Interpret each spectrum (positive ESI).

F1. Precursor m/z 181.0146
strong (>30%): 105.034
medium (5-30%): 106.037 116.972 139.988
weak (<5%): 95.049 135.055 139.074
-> Reads as inorganic or metal-containing ion. This scan alone may not settle the call. Retention 7.2 min.

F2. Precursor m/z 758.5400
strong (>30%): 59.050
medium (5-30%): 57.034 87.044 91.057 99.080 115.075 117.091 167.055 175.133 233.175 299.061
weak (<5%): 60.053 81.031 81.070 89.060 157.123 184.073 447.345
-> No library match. Tentative formulas, best first: C41H76NO11+ (score 0.65, explains 87%). The first would be C41H75NO11 as [M+H]+. Assuming C41H76NO11+: peaks explained: 299.061 C9H15O11+, 233.175 C12H25O4+, 175.133 C9H19O3+, 167.055 C5H11O6+, 117.091 C6H13O2+, 115.075 C6H11O2+, 99.080 C6H11O+, 87.044 C4H7O2+, 59.050 C3H7O+, 57.034 C3H5O+. Retention 7.2 min.

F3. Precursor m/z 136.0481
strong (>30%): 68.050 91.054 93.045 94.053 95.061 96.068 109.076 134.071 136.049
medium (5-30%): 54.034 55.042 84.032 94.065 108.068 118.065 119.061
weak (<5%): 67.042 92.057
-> Composition C4H7N3NaO+; not identified further. Another ion of the same compound would help confirm this. Retention 7.2 min.

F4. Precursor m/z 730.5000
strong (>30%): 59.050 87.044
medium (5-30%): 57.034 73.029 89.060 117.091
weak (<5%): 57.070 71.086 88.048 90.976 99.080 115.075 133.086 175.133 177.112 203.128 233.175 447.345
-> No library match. Tentative formulas, best first: C39H73NO9P+ (score 0.56, explains 92%). The first would be C39H72NO9P as [M+H]+. Assuming C39H73NO9P+: fragments: 117.091 C6H13O2+, 87.044 C4H7O2+, 73.029 C3H5O2+, 59.050 C3H7O+, 57.034 C3H5O+. Retention 7.2 min.

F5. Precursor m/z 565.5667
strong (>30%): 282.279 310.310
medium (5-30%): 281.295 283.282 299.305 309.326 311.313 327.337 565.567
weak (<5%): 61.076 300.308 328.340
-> [M+H]+ of C36H72N2O2; probably N-[2-(hexadecanoylamino)ethyl]octadecanamide, CCCCCCCCCCCCCCCCCC(=O)NCCNC(=O)CCCCCCCCCCCCCCC or a near isomer. Retention 7.3 min.
Fragment ions: 281.295: C18H37N2+; 282.279: C18H36NO+; 299.305: C18H39N2O+; 309.326: C20H41N2+; 310.310: C20H40NO+; 327.337: C20H43N2O+; 565.567: precursor
Chance of each structure for C36H72N2O2 [M+H]+: N-[2-(hexadecanoylamino)ethyl]octadecanamide, CCCCCCCCCCCCCCCCCC(=O)NCCNC(=O)CCCCCCCCCCCCCCC 0.73; other 0.27

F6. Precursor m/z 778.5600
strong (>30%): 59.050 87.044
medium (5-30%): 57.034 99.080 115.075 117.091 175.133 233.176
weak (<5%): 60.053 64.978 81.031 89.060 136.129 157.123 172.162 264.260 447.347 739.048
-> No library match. No confident formula. Low-mass fragments fit 117.091 C6H13O2+, 115.075 C6H11O2+, 99.080 C6H11O+, 87.044 C4H7O2+, 59.050 C3H7O+, 57.034 C3H5O+. Retention 7.3 min.

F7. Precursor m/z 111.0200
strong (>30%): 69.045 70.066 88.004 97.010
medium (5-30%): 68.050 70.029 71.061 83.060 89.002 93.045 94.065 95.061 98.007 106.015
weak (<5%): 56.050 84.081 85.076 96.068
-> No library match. No confident formula. Retention 7.3 min.

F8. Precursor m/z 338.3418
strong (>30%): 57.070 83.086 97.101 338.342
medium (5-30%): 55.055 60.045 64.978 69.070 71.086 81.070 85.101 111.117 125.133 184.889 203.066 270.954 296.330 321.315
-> Likely formula C22H43NO ([M+H]+, ion C22H44NO+). Retention 7.3 min.
Fragment ions: 55.055: C4H7+; 57.070: C4H9+; 60.045: C2H6NO+; 69.070: C5H9+; 71.086: C5H11+; 81.070: C6H9+; 83.086: C6H11+; 85.101: C6H13+; 97.101: C7H13+; 111.117: C8H15+; 125.133: C9H17+; 296.330: C20H42N+; 321.315: C22H41O+; 338.342: precursor

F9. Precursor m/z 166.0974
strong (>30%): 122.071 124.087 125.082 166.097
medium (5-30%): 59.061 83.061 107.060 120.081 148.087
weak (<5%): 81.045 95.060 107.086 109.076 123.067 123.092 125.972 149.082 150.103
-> Likely formula C8H11N3O ([M+H]+, ion C8H12N3O+). Retention 7.3 min.
Fragment ions: 59.061: C2H7N2+; 83.061: C4H7N2+; 107.060: C6H7N2+; 122.071: C6H8N3+; 124.087: C6H10N3+; 148.087: C8H10N3+; 166.097: precursor
Chance of each structure for C8H11N3O [M+H]+: N-(2,5-dimethylpyrimidin-4-yl)acetamide, CC(=O)Nc1nc(C)ncc1C (in silico) 0.09; CC(=O)Nc1cnc(C)nc1C (in silico) 0.04; CC(=O)Nc1nc(C)cnc1C (in silico) 0.04; other 0.83

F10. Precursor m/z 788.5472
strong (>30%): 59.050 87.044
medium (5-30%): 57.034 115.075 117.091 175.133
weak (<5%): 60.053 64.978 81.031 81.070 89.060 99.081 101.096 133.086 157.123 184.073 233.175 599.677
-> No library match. No confident formula. Low-mass fragments fit 117.091 C6H13O2+, 115.075 C6H11O2+, 87.044 C4H7O2+, 59.050 C3H7O+, 57.034 C3H5O+. Retention 7.3 min.

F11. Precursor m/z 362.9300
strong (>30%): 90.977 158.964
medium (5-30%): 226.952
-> Likely salt cluster ion: C2H9O10SNa6+. Retention 7.3 min.

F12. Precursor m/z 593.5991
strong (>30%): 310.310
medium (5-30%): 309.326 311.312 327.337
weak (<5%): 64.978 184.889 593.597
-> [M+H]+ of C38H76N2O2; probably CCCCCCCCCCCCCCCCCC(=O)NCCNC(=O)CCCCCCCCCCCCCCCCC or a near isomer. Class: Fatty Acyls. Retention 7.3 min.
Fragment ions: 309.326: C20H41N2+; 310.310: C20H40NO+; 327.337: C20H43N2O+; 593.597: precursor
Chance of each structure for C38H76N2O2 [M+H]+: CCCCCCCCCCCCCCCCCC(=O)NCCNC(=O)CCCCCCCCCCCCCCCCC 0.75; other 0.25

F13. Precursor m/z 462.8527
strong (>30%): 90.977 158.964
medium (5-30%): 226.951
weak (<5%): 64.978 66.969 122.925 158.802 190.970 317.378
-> Likely salt cluster ion: C4H8O10Cl2Na6K+. Retention 7.4 min.

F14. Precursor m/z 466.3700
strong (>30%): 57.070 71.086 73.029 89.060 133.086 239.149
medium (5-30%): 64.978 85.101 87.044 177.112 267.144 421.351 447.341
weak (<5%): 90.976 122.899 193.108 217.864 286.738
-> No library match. No confident formula. Low-mass fragments fit 133.086 C6H13O3+, 89.060 C4H9O2+, 87.044 C4H7O2+, 85.101 C6H13+, 73.029 C3H5O2+, 71.086 C5H11+, 57.070 C4H9+. Retention 7.4 min.

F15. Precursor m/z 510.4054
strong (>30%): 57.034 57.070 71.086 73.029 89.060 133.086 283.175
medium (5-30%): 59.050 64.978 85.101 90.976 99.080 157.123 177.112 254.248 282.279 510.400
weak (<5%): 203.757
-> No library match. No confident formula. Low-mass fragments fit 157.123 C9H17O2+, 133.086 C6H13O3+, 89.060 C4H9O2+, 85.101 C6H13+, 73.029 C3H5O2+, 71.086 C5H11+, 59.050 C3H7O+, 57.070 C4H9+, 57.034 C3H5O+. Retention 7.4 min.

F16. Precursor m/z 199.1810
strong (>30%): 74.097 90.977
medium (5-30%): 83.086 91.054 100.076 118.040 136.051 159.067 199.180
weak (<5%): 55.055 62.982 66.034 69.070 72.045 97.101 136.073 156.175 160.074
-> Likely formula C11H22N2O ([M+H]+, ion C11H23N2O+). Much of the strong signal is not assigned to this ion. Retention 7.5 min.

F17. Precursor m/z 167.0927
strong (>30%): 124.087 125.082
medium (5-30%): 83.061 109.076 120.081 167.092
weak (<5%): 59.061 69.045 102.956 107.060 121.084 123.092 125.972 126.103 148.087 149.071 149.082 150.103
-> Best ion formula, uncertain: C7H11N4O+. Retention 7.5 min.
Fragment ions: 83.061: C4H7N2+; 109.076: C6H9N2+; 124.087: C6H10N3+; 125.082: C5H9N4+; 167.092: precursor
Chance of each structure for C7H10N4O [M+H]+: CC(=O)Nc1nc(C)nc(C)n1 (in silico) 0.13; CC(=O)Nc1ncc(C)c(N)n1 (in silico) 0.03; other 0.84

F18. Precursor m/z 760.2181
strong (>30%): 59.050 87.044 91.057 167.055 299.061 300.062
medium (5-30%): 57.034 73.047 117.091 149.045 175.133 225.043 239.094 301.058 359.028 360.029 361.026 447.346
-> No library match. No confident formula. Low-mass fragments fit 117.091 C6H13O2+, 87.044 C4H7O2+, 59.050 C3H7O+, 57.034 C3H5O+. Retention 7.5 min.

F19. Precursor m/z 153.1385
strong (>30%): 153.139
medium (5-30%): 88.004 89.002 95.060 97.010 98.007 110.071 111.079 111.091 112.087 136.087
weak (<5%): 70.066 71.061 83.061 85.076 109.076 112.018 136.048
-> Composition C9H17N2+; not identified further. This scan alone may not settle the call. Retention 7.5 min.

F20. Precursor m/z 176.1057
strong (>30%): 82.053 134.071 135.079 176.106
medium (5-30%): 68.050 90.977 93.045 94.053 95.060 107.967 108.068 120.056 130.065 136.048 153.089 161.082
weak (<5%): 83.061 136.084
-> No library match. No confident formula. Precursor loses C2H6O to 130.065. Low-mass fragments fit 134.071 C7H8N3+, 130.065 C9H8N+, 120.056 C6H6N3+, 68.050 C4H6N+. Retention 7.5 min.

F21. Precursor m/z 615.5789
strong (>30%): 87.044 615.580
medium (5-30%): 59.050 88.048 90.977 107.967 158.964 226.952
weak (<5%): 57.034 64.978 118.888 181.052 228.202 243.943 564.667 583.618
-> Reads as inorganic or metal-containing ion. This scan alone may not settle the call. Retention 7.6 min.

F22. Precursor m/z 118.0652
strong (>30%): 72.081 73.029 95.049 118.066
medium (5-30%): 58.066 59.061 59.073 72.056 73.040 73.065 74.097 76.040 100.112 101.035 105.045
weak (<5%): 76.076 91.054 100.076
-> Composition C8H8N+; not identified further. Retention 7.6 min.

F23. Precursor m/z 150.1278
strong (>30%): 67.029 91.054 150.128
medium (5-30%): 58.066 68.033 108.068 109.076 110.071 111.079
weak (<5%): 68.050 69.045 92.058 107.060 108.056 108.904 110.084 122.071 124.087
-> Composition C10H16N+; not identified further. Retention 7.6 min.

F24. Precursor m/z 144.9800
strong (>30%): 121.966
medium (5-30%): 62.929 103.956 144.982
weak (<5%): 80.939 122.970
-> Reads as inorganic or metal-containing ion. This scan alone may not settle the call. Retention 7.6 min.

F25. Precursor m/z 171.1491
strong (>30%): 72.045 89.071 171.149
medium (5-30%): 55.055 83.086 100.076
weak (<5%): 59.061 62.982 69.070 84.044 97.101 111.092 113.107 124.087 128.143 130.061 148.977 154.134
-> [M+H]+ of C9H18N2O; a weak lead is 3-Cyclohexyl-1,1-dimethylurea, CN(C)C(=O)NC1CCCCC1 or something close to it. Retention 7.6 min.
Fragment ions: 55.055: C4H7+; 59.061: C2H7N2+; 69.070: C5H9+; 72.045: C3H6NO+; 83.086: C6H11+; 89.071: C3H9N2O+; 97.101: C7H13+; 100.076: C5H10NO+; 111.092: C6H11N2+; 113.107: C6H13N2+; 128.143: C8H18N+; 171.149: precursor
Chance of each structure for C9H18N2O [M+H]+: 3-Cyclohexyl-1,1-dimethylurea, CN(C)C(=O)NC1CCCCC1 0.45; other 0.55

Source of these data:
Sample origin: Homo sapiens
Acquired on: Q Exactive
Method: C18 positive ESI, Q Exactive
Clinical group: healthy
Material: urine
Extract: methanol
Data set: Amerindians UrbanizationGradient
Accession: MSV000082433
